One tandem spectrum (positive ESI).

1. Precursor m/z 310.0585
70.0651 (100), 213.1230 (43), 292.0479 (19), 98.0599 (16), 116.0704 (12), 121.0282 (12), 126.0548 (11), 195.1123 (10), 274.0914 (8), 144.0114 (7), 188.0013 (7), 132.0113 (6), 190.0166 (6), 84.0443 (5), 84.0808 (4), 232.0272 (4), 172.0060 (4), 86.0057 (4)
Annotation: Likely calcium adduct ion: CaC12H16NO6+. RT = 91 s

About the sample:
Species: Mus musculus
MS platform: Q Exactive
Preparation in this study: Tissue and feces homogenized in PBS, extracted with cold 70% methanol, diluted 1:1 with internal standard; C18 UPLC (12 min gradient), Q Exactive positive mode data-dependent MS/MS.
Sample: extract: 70% methanol; material: ileum
Study: BAAT knockout mouse metabolome
Tags: Mouse, bile acid, BAAT
